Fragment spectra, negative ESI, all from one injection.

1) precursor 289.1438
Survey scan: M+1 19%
113.0964 97 = C7H13O- (C10H8O3 lost)
133.0316 75
134.0377 357
135.0414 145
156.1119 95
160.0144 88
161.0609 85 = C10H9O2- (C7H12O2 lost)
175.0393 999 = C10H7O3- (C7H14O lost)
176.0497 478
177.0538 152
191.0661 98
274.1201 251
275.1209 69
289.1447 91 = C17H21O4- (precursor)
Annotation?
Likely formula C17H22O4 ([M-H]-, ion C17H21O4-). (p = 0.86). Observed at 0.6 min. Collision energy 20.
Ranked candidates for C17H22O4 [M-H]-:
- [6]-Dehydrogingerdione, CCCCCC(=O)CC(=O)C=Cc1ccc(O)c(OC)c1, p=0.39
- COc1cc(C=CC(=O)CC(=O)CC(C)(C)C)ccc1O, p=0.09
- 3-hydroxy-1-(4-hydroxy-3-methoxyphenyl)deca-1,3-dien-5-one, CCCCCC(=O)C=C(O)C=Cc1ccc(O)c(OC)c1, p=0.07
- 1-Dehydro-[6]-gingerdione, CCCCCC(O)=CC(=O)C=Cc1ccc(O)c(OC)c1, p=0.05
- something else, p=0.40

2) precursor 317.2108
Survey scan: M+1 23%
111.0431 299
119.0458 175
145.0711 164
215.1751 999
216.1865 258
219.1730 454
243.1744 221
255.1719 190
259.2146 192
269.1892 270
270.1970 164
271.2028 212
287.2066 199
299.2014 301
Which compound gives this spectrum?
Tentative composition C20H29O3-. Some main peaks are unassigned, so the spectrum may be mixed. Observed at 2.1 min. Collision energy 20.

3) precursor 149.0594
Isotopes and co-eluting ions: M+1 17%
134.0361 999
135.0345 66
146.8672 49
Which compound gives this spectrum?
Tentative composition C9H9O2-. (p = 0.52). Observed at 2.2 min. Collision energy 20.
Ranked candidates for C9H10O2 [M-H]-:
- 2-Methoxy-4-vinylphenol, C=Cc1ccc(O)c(OC)c1, p=0.27
- something else, p=0.73

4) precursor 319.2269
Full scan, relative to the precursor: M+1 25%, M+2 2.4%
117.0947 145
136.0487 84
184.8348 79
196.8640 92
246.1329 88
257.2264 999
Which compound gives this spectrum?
Tentative formulas, best first: C20H31O3- (39% of fragment height). Observed at 1.6 min. Collision energy 20.

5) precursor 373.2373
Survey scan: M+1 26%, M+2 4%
134.0082 113
134.0361 999
135.0405 194
149.0579 806
150.0620 106
160.0101 80
175.0394 288 = C10H7O3- (C13H26O lost)
176.0405 91
223.1709 252 = C14H23O2- (C9H10O2 lost)
What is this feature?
Tentative composition C23H33O4-. This scan alone may not settle the call. (p = 0.70). Observed at 2.7 min. Collision energy 20.

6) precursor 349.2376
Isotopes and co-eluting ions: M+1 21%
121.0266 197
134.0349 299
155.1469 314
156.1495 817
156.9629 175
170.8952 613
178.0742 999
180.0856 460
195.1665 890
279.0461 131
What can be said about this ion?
Tentative composition C21H33O4-. This scan alone may not settle the call. Some main peaks are unassigned, so the spectrum may be mixed. Observed at 1.4 min. Collision energy 20.

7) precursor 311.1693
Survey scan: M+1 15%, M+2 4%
119.0509 41 = C8H7O- (C9H20O2S lost)
183.0119 999 = C8H7O3S- (C9H20 lost)
184.0163 194
197.0229 52
295.0696 170
Annotation?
Likely formula C17H28O3S ([M-H]-, ion C17H27O3S-). This scan alone may not settle the call. (p = 0.90). Observed at 1.3 min. Collision energy 20.
Ranked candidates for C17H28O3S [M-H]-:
- 4-undecylbenzenesulfonic acid, CCCCCCCCCCCc1ccc(S(=O)(=O)O)cc1, p=0.24
- C11-LAS, CCCCCCC(CCCC)c1ccc(S(=O)(=O)O)cc1, p=0.03
- something else, p=0.73

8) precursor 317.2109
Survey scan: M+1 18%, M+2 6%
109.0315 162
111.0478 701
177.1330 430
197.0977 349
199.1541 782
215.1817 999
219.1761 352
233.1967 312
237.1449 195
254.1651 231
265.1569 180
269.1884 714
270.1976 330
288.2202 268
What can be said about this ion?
Tentative composition C20H29O3-. This scan alone may not settle the call. Some main peaks are unassigned, so the spectrum may be mixed. Observed at 3.2 min. Collision energy 20.

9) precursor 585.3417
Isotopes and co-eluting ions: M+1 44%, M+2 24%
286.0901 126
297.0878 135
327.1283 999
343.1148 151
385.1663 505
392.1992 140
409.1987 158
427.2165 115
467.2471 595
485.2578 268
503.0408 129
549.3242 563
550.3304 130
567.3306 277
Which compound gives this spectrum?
Neutral losses: H2O to 567.3306, 2 H2O to 549.3242. Observed at 0.5 min. Collision energy 20.

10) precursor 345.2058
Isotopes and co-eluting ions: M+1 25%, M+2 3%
132.0221 58
133.0310 45 = C8H5O2-
134.0368 612
135.0411 197
149.0610 999 = C9H9O2- (*C=Cc1ccc(O)c(OC)c1)
150.0621 115
150.1459 104
160.0165 69
175.0319 143
175.0462 62
195.1403 102 = C12H19O2- (*C(=O)CC(=O)CCCCCCCCC)
330.1886 66
Annotation?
Likely [10]-Dehydrogingerdione, CCCCCCCCCC(=O)CC(=O)C=Cc1ccc(O)c(OC)c1 (C21H30O4, [M-H]-). (p = 0.71). Observed at 2.2 min. Collision energy 20.
Ranked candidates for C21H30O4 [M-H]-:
- [10]-Dehydrogingerdione, CCCCCCCCCC(=O)CC(=O)C=Cc1ccc(O)c(OC)c1, p=0.71
- something else, p=0.29

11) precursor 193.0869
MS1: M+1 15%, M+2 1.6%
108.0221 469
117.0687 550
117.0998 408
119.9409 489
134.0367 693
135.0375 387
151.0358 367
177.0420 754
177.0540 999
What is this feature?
Tentative composition C11H13O3-. Some main peaks are unassigned, so the spectrum may be mixed. Observed at 0.5 min. Collision energy 20.

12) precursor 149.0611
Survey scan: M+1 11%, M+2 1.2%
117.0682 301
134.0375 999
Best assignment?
Likely formula C9H10O2 ([M-H]-, ion C9H9O2-). This scan alone may not settle the call. (p = 0.87). Observed at 1.1 min. Collision energy 20.

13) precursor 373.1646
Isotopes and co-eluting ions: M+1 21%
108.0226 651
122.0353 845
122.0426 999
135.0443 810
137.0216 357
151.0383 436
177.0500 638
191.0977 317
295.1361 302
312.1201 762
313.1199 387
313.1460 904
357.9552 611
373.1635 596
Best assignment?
Ion formula C21H25O6-; adduct and structure open. This scan alone may not settle the call. Some main peaks are unassigned, so the spectrum may be mixed. Observed at 0.3 min. Collision energy 20.

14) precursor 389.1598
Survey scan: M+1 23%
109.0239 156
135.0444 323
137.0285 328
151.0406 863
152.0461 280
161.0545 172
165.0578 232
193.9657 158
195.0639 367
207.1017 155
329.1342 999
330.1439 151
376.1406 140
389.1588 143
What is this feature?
Tentative composition C21H25O7-. This scan alone may not settle the call. Some main peaks are unassigned, so the spectrum may be mixed. Observed at 0.3 min. Collision energy 20.

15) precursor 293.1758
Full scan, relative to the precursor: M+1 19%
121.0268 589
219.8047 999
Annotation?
Tentative composition C17H25O4-. This scan alone may not settle the call. Some main peaks are unassigned, so the spectrum may be mixed. Observed at 0.6 min. Collision energy 20.

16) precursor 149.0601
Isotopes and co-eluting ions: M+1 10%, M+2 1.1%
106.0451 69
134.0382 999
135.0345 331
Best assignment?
Ion formula C9H9O2-; adduct and structure open. May be an in-source fragment. (p = 0.99). Observed at 1.1 min. Collision energy 20.

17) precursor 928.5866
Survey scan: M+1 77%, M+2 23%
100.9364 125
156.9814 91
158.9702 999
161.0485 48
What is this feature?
Tentative composition C47H85F3NO13-. This ion alone may not settle the call. Some main peaks are unassigned, so the spectrum may be mixed. Observed at 4.5 min. Collision energy 20.

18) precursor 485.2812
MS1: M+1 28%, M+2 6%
280.1216 33
421.3104 36
422.3028 16
469.2515 153 = C28H38O4P- (CH4 lost)
470.2211 14
470.2541 54
471.2540 16
485.2831 999 = C29H42O4P- (precursor)
What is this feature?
[M-H]- of C29H43O4P; best candidate, uncertain: CC(C)(C)c1cc2c(c(C(C)(C)C)c1)OP(=O)(O)Oc1c(cc(C(C)(C)C)cc1C(C)(C)C)C2. This scan alone may not settle the call. (p = 0.58). Observed at 1.8 min. Collision energy 20.
Ranked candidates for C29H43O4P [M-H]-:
- CC(C)(C)c1cc2c(c(C(C)(C)C)c1)OP(=O)(O)Oc1c(cc(C(C)(C)C)cc1C(C)(C)C)C2, p=0.58
- something else, p=0.42

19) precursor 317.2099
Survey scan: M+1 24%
111.0418 322
193.1571 89
197.0987 222
199.1479 316 = C15H19- (C5H10O3 lost)
203.1318 120
215.1788 999 = C16H23- (C4H6O3 lost)
215.2265 173
216.1889 163
219.1740 219 = C15H23O- (C5H6O2 lost)
269.1874 268
271.2000 125
299.2035 354 = C20H27O2- (H2O lost)
300.2046 115
301.2005 111
What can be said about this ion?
Tentative composition C20H29O3-. This scan alone may not settle the call. (p = 0.79). Observed at 2.5 min. Collision energy 20.

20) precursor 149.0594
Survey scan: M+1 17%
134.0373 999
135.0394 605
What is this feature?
Likely formula C9H10O2 ([M-H]-, ion C9H9O2-). (p = 0.93). Observed at 2.3 min. Collision energy 20.

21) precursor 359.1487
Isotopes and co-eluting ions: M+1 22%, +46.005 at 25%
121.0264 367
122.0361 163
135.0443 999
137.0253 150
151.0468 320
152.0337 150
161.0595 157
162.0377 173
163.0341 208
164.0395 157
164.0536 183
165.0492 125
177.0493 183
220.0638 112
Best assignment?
Tentative composition C20H23O6-. Some main peaks are unassigned, so the spectrum may be mixed. Observed at 0.3 min. Collision energy 20.

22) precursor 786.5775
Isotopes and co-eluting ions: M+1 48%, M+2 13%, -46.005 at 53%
101.0240 177 = C4H5O3-
143.0358 65 = C6H7O4-
150.0413 78 = C4H8NO5-
209.9998 61
368.3344 65 = C26H42N-
560.5009 276 = C36H66NO3-
561.4873 84 = C36H65O4-
578.5221 310
580.5339 138 = C36H70NO4-
662.4440 80 = C34H64NO11- (C9H16 lost)
740.5616 999 = C42H78NO9- (CH2O2 lost)
741.5809 487
742.5829 257 = C42H80NO9- (CO2 lost)
743.5469 63
Which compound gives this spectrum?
Tentative composition C43H80NO11-. Likely class: Sphingolipids. (p = 0.87). Observed at 4.1 min. Collision energy 20.

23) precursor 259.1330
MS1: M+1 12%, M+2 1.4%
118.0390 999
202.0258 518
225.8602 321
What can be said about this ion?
Tentative composition C16H19O3-. May be an in-source fragment. Some main peaks are unassigned, so the spectrum may be mixed. Observed at 1.3 min. Collision energy 20.

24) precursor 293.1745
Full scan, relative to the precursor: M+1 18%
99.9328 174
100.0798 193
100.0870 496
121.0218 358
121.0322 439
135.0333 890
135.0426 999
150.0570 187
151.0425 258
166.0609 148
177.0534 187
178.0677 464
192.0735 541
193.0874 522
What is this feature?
Tentative composition C17H25O4-. This scan alone may not settle the call. Some main peaks are unassigned, so the spectrum may be mixed. Observed at 0.5 min. Collision energy 20.

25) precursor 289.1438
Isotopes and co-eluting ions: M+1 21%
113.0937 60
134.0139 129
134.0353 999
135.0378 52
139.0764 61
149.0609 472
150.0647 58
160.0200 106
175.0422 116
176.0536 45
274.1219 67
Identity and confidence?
Tentative composition C17H21O4-. This scan alone may not settle the call. Some main peaks are unassigned, so the spectrum may be mixed. Observed at 1.1 min. Collision energy 20.

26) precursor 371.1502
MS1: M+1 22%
108.0200 160
122.0354 794
123.0479 118
135.0436 106 = C8H7O2-
178.0659 98
189.0491 118
189.0924 241 = C12H13O2- (C9H10O4 lost)
191.1009 174
235.0822 158
295.1362 124 = C19H19O3- (C2H4O3 lost)
311.1281 188 = C19H19O4- (C2H4O2 lost)
313.1448 999 = C19H21O4- (C2H2O2 lost)
314.1483 275
331.1503 92
Best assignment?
Tentative composition C21H23O6-. This scan alone may not settle the call. (p = 0.79). Observed at 0.4 min. Collision energy 20.

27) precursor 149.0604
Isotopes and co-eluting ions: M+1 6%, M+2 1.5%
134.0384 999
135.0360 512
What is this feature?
Likely formula C9H10O2 ([M-H]-, ion C9H9O2-). (p = 0.93). Observed at 2.2 min. Collision energy 20.

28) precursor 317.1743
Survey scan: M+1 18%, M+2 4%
101.9361 50
103.0536 140 = C8H7-
129.0352 79 = C9H5O- (C10H20O3 lost)
132.0260 158
134.0362 999
135.0423 135
149.0618 916 = C9H9O2- (C10H16O2 lost)
150.0618 243
160.0133 132
161.0265 50
175.0499 594
207.0508 108
256.2057 90
273.2220 50
Which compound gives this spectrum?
Tentative composition C19H25O4-. This scan alone may not settle the call. (p = 0.76). Observed at 1.7 min. Collision energy 20.
Ranked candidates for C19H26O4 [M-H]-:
- [8]-Dehydrogingerdione, CCCCCCCC(=O)CC(=O)C=Cc1ccc(O)c(OC)c1, p=0.09
- CCCCCCCC(=O)C=C(O)C=Cc1ccc(O)c(OC)c1, p=0.04
- something else, p=0.87

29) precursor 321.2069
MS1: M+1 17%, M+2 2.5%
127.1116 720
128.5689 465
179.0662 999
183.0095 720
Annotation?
Tentative composition C19H29O4-. Some main peaks are unassigned, so the spectrum may be mixed. Observed at 0.8 min. Collision energy 20.

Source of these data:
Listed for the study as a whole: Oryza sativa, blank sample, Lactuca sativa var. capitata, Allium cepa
Acquired on: Waters Xevo G2 Q-Tof
Sample metadata: organism: Zingiber officinale; tissue: rhizome
Dataset: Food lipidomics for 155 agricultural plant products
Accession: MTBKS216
